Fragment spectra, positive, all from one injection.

{"spectrumId": "F1", "selectedIonMz": 180.0881, "precursorCharge": "1+", "mz": [55.0289, 71.0601, 82.0397, 107.0727, 110.0347, 120.0805, 128.0453, 134.0599, 134.0963, 135.0300, 137.0820, 151.0626, 152.0705, 153.0406, 162.0773, 162.0912, 165.0644, 180.0879], "ab": [1, 2, 1, 1, 20, 1, 4, 1, 1, 1, 6, 1, 1, 9, 3, 1, 2, 100], "ion": ["C2H3N2+", "C3H7N2+", "C3H4N3+ (C4H6N2O lost)", "", "C4H4N3O+ (C3H6N2 lost)", "", "", "", "", "C5H3N4O+ (C2H7N lost)", "C6H9N4+ (HNCO lost)", "", "", "", "C7H8N5+ (H2O lost)", "", "", "C7H10N5O+ precursor"]}
Interpretation: Tentatively CN(C)c1nc2nc[nH]c2c(=O)[nH]1 (C7H9N5O, [M+H]+). Class: Imidazopyrimidines. Retention time: 1.2 min.
Candidates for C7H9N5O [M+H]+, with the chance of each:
- 50% CN(C)c1nc2nc[nH]c2c(=O)[nH]1
- 50% not listed

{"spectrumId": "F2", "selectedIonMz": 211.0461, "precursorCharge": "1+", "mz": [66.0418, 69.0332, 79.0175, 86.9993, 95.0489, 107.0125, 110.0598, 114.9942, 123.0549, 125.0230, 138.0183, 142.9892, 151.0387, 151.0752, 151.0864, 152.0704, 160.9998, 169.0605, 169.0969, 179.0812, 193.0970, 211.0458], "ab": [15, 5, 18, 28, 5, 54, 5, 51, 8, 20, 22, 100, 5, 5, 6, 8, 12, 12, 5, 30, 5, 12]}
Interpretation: Low-mass fragments fit 123.0549 C6H7N2O+, 95.0489 C6H7O+, 79.0175 C5H3O+. Retention time: 1.2 min.

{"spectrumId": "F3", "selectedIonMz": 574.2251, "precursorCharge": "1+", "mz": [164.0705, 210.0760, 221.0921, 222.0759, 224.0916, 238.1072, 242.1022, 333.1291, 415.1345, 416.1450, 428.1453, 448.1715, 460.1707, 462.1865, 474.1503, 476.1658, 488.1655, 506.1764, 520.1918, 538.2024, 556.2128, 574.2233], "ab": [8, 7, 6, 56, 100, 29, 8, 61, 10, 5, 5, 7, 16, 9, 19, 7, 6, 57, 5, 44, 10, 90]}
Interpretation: Precursor loses H2O to 556.2128, 2 H2O to 538.2024. Ranked ion formulas (unconfirmed): C24H36N3O13+ 0.14. Retention time: 1.5 min.

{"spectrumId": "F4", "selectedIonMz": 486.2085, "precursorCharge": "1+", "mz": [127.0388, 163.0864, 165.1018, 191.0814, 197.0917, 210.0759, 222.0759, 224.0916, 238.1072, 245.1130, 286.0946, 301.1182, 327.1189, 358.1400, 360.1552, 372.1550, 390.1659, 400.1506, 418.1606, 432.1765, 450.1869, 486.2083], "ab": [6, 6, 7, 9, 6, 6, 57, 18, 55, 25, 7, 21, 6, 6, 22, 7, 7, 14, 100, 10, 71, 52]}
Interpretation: Precursor loses 2 H2O to 450.1869. Low-mass fragments fit 165.1018 C9H13N2O+, 127.0388 C6H7O3+. Ranked ion formulas (unconfirmed): C21H32N3O10+ 0.34. Retention time: 1.4 min.

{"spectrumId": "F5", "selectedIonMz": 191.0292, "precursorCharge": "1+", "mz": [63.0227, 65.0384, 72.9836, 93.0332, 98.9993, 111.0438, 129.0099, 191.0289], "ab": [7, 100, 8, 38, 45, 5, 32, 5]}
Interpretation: Low-mass fragments fit 93.0332 C6H5O+. Ranked ion formulas (unconfirmed): C7H12O2PS+ 0.15; C8H12ClOS+ 0.10. Retention time: 1.1 min.

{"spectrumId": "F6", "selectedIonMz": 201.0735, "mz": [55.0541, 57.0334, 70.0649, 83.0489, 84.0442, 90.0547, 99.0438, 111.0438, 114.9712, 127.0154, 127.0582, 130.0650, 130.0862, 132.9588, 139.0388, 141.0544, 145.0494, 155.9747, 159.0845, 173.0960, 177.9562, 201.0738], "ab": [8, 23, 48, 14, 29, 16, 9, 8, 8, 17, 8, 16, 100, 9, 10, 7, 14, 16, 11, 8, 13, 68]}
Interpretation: Low-mass fragments fit 145.0494 C6H9O4+, 90.0547 C3H8NO2+, 84.0442 C4H6NO+, 70.0649 C4H8N+, 57.0334 C3H5O+, 55.0541 C4H7+. Retention time: 1.4 min.

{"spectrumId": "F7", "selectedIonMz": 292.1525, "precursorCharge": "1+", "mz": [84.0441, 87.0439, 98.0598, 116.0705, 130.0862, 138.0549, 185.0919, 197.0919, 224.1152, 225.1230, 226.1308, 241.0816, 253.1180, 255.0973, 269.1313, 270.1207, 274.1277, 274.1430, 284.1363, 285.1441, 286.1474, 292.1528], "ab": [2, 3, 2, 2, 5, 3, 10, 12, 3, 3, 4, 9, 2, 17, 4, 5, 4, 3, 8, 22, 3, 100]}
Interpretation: Low-mass fragments fit 138.0549 C7H8NO2+, 130.0862 C6H12NO2+, 116.0705 C5H10NO2+, 98.0598 C5H8NO+, 87.0439 C4H7O2+, 84.0441 C4H6NO+. Retention time: 1.3 min.

{"spectrumId": "F8", "selectedIonMz": 151.0965, "precursorCharge": "1+", "mz": [67.0540, 79.0540, 81.0696, 89.0594, 91.0540, 95.0125, 95.0489, 95.0853, 100.0241, 105.0031, 105.0333, 105.0696, 109.0758, 123.0439, 123.0802, 128.0190, 133.0758], "ab": [11, 6, 5, 100, 6, 9, 12, 7, 6, 4, 5, 9, 12, 8, 9, 5, 6], "ion": ["C5H7+ (CH8O4 lost)", "C6H7+ (H8O4 lost)", "", "C4H9O2+ (*CCOCCO)", "", "", "", "", "", "", "", "", "", "", "", "", ""]}
Interpretation: [M+H]+ of C6H14O4, probably Triethylene glycol, OCCOCCOCCO. Retention time: 1.3 min.
Candidates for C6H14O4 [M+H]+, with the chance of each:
- 77% Triethylene glycol, OCCOCCOCCO
- 23% not listed

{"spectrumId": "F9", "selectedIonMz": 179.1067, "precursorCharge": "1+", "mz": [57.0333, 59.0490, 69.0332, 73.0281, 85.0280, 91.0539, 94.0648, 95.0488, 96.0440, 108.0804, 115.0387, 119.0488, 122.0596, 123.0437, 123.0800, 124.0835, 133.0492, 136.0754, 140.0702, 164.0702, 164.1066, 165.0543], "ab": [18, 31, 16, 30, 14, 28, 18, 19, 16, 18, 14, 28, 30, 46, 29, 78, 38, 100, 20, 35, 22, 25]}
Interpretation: C11H15O2+; most likely C11H14O2 as [M+H]+. No structure assigned. Much of the strong signal is not assigned to this ion. Retention time: 1.1 min.

{"spectrumId": "F10", "selectedIonMz": 289.1395, "precursorCharge": "1+", "mz": [60.0442, 69.0332, 74.0597, 83.0488, 84.0440, 84.0805, 85.0281, 87.0438, 88.0755, 97.0282, 98.0598, 99.0437, 111.0438, 112.0755, 116.0703, 126.0547, 128.0704, 130.0860, 144.0653, 146.0810, 242.1019, 274.1280], "ab": [36, 35, 92, 41, 55, 93, 48, 55, 33, 38, 35, 45, 33, 35, 100, 61, 34, 80, 46, 76, 40, 92], "ion": ["C2H6NO+", "C4H5O+", "C3H8NO+", "C5H7O+", "C4H6NO+", "C5H10N+", "C4H5O2+", "C4H7O2+", "C4H10NO+", "C5H5O2+", "C5H8NO+", "C5H7O2+", "C6H7O2+", "C6H10NO+", "C5H10NO2+", "C6H8NO2+", "C6H10NO2+", "C6H12NO2+", "C6H10NO3+", "C6H12NO3+", "C11H16NO5+ (CH5NO lost)", ""]}
Interpretation: Tentative composition C12H21N2O6+. Retention time: 1.1 min.

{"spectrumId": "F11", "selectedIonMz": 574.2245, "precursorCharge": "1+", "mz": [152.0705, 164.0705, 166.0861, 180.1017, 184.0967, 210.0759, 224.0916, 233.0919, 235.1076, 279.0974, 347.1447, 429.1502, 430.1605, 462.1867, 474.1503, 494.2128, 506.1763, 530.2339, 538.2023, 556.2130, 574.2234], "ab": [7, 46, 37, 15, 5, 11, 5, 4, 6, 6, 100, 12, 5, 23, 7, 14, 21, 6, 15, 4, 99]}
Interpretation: Precursor loses 2 H2O to 538.2023. Low-mass fragments fit 166.0861 C9H12NO2+, 152.0705 C8H10NO2+. Ranked ion formulas (unconfirmed): C24H36N3O13+ 0.44. Retention time: 1.1 min.

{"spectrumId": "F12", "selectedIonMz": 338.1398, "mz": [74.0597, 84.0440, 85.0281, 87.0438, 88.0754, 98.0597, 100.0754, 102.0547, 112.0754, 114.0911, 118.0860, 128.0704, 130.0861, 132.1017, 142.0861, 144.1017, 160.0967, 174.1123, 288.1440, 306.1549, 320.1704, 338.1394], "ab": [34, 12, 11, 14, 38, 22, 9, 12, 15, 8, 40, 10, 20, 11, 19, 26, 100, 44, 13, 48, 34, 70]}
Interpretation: Low-mass fragments fit 174.1123 C8H16NO3+, 160.0967 C7H14NO3+, 142.0861 C7H12NO2+, 132.1017 C6H14NO2+, 130.0861 C6H12NO2+, 128.0704 C6H10NO2+, 118.0860 C5H12NO2+, 114.0911 C6H12NO+, 112.0754 C6H10NO+, 102.0547 C4H8NO2+, 100.0754 C5H10NO+, 98.0597 C5H8NO+, 88.0754 C4H10NO+, 87.0438 C4H7O2+, 85.0281 C4H5O2+, 84.0440 C4H6NO+, 74.0597 C3H8NO+. Retention time: 1.1 min.

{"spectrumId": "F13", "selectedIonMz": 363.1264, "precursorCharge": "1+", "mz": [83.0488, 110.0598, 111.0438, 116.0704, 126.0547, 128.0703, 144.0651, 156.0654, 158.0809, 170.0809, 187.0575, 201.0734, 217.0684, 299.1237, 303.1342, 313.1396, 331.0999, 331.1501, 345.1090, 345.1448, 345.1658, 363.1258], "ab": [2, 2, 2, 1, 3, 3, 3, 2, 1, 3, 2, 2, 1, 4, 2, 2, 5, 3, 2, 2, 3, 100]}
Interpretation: Precursor loses CH4O to 331.0999, C6H10O4 to 217.0684, C6H10O5 to 201.0734. Low-mass fragments fit 170.0809 C8H12NO3+, 158.0809 C7H12NO3+, 156.0654 C7H10NO3+, 144.0651 C6H10NO3+, 128.0703 C6H10NO2+, 126.0547 C6H8NO2+, 116.0704 C5H10NO2+, 111.0438 C6H7O2+, 110.0598 C6H8NO+, 83.0488 C5H7O+. Retention time: 1.3 min.

{"spectrumId": "F14", "selectedIonMz": 260.1129, "precursorCharge": "1+", "mz": [83.0485, 110.0594, 111.0434, 122.0593, 124.0750, 126.0542, 136.0750, 138.0543, 144.0646, 152.0698, 154.0746, 154.0854, 160.0959, 182.0801, 184.0854, 202.0958, 214.1063, 216.1007, 216.1114, 226.0956, 244.1170, 244.1319], "ab": [32, 26, 26, 23, 26, 24, 26, 24, 24, 71, 28, 30, 29, 28, 30, 24, 34, 46, 100, 37, 22, 36], "ion": ["C5H7O+", "C6H8NO+", "C6H7O2+", "C7H8NO+", "C7H10NO+", "C6H8NO2+", "C8H10NO+", "C7H8NO2+", "C6H10NO3+", "C8H10NO2+", "", "C8H12NO2+", "C7H14NO3+", "C9H12NO3+ (C2H6O3 lost)", "", "", "C10H16NO4+ (CH2O2 lost)", "", "", "", "", ""]}
Interpretation: Tentative composition C11H18NO6+. Retention time: 1.5 min.

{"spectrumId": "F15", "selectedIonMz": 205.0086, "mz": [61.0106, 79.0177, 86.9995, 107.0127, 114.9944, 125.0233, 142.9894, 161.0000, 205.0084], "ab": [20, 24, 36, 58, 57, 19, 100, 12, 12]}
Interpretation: Probably not a sample metabolite as such: calcium adduct ion, CaC5H11NO3S+. Retention time: 1.2 min.

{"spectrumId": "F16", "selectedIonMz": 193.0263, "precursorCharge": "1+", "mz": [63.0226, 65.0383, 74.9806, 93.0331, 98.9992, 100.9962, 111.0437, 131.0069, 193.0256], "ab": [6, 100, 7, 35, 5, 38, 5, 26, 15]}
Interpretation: Low-mass fragments fit 111.0437 C6H7O2+, 65.0383 C5H5+, 63.0226 C5H3+. Retention time: 1.2 min.

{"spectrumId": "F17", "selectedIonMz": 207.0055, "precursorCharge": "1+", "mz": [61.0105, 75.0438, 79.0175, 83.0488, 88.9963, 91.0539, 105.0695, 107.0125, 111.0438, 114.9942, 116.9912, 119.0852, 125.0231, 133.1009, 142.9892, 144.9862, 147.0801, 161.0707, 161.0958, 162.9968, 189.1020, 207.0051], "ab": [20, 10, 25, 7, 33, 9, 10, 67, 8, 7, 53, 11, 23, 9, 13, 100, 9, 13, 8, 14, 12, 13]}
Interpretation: Tentative composition C8H8KO4+. This ion alone may not settle the call. Retention time: 1.2 min.

{"spectrumId": "F18", "selectedIonMz": 176.0918, "precursorCharge": "1+", "mz": [56.0494, 84.0442, 116.0704, 144.0653, 159.0650, 176.0914], "ab": [21, 100, 40, 19, 4, 4], "ion": ["C3H6N+", "C4H6NO+ (C3H8O3 lost)", "C5H10NO2+ (C2H4O2 lost)", "C6H10NO3+ (CH4O lost)", "C7H11O4+ (NH3 lost)", "C7H14NO4+ precursor"]}
Interpretation: Tentatively dimethyl 2-aminopentanedioate, COC(=O)CCC(N)C(=O)OC (C7H13NO4, [M+H]+). Class: Carboxylic acids and derivatives. Retention time: 1.1 min.
Candidates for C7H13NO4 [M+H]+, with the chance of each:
- 70% dimethyl 2-aminopentanedioate, COC(=O)CCC(N)C(=O)OC
- 30% not listed

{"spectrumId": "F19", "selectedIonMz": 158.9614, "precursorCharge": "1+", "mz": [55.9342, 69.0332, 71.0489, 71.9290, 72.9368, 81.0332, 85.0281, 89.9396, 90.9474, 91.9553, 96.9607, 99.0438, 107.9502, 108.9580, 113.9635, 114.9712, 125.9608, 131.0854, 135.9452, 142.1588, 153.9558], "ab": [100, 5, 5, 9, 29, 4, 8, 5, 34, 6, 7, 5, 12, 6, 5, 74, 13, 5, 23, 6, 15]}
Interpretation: Reads as inorganic or metal-containing ion. Retention time: 1.4 min.

{"spectrumId": "F20", "selectedIonMz": 382.1710, "precursorCharge": "1+", "mz": [84.0441, 85.0281, 88.0755, 96.0441, 98.0597, 99.0438, 100.0754, 110.0597, 111.0438, 126.0547, 138.0547, 140.0702, 144.0653, 160.0966, 168.0653, 172.0964, 173.0805, 178.1071, 186.0758, 190.1071, 204.0864, 350.1444], "ab": [13, 9, 10, 9, 17, 18, 19, 13, 37, 72, 90, 9, 48, 20, 40, 10, 11, 30, 72, 73, 100, 10], "ion": ["C4H6NO+", "C4H5O2+", "C4H10NO+", "C5H6NO+", "C5H8NO+", "C5H7O2+", "C5H10NO+", "C6H8NO+", "C6H7O2+", "C6H8NO2+", "C7H8NO2+", "C7H10NO2+", "C6H10NO3+", "C7H14NO3+", "C8H10NO3+", "C8H14NO3+", "C8H13O4+", "C7H16NO4+", "C8H12NO4+", "C8H16NO4+", "C8H14NO5+", "C14H24NO9+ (CH4O lost)"]}
Interpretation: [M+H]+ of C15H27NO10; a weak lead is alpha-Fucp-(1->3)-GlcpNAcOMe, COC1OC(CO)C(O)C(OC2OC(C)C(O)C(O)C2O)C1NC(C)=O or something close to it. Retention time: 1.2 min.

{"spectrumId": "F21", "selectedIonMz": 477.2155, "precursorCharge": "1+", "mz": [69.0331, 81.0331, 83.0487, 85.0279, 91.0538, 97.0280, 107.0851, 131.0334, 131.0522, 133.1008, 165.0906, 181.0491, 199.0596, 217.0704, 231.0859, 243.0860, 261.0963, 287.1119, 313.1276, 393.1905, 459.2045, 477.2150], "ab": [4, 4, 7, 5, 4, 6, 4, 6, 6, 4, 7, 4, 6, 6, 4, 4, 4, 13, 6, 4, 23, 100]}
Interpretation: Precursor loses H2O to 459.2045. Low-mass fragments fit 165.0906 C10H13O2+, 133.1008 C10H13+, 131.0334 C5H7O4+, 107.0851 C8H11+, 97.0280 C5H5O2+, 91.0538 C7H7+, 85.0279 C4H5O2+, 83.0487 C5H7O+, 81.0331 C5H5O+, 69.0331 C4H5O+. Ranked ion formulas (unconfirmed): C22H37O9S+ 0.25; C22H39O7P2+ 0.21. Retention time: 1.1 min.

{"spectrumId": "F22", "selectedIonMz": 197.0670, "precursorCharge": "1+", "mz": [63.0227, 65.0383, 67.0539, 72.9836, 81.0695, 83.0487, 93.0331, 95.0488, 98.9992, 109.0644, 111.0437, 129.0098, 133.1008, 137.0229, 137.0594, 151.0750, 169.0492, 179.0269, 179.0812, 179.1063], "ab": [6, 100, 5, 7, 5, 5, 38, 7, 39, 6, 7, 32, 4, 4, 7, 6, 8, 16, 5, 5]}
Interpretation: Low-mass fragments fit 169.0492 C8H9O4+, 151.0750 C9H11O2+, 137.0594 C8H9O2+, 95.0488 C6H7O+, 93.0331 C6H5O+, 81.0695 C6H9+, 65.0383 C5H5+, 63.0227 C5H3+. Retention time: 1.2 min.

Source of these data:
Instrument: Orbitrap Fusion Lumos
Study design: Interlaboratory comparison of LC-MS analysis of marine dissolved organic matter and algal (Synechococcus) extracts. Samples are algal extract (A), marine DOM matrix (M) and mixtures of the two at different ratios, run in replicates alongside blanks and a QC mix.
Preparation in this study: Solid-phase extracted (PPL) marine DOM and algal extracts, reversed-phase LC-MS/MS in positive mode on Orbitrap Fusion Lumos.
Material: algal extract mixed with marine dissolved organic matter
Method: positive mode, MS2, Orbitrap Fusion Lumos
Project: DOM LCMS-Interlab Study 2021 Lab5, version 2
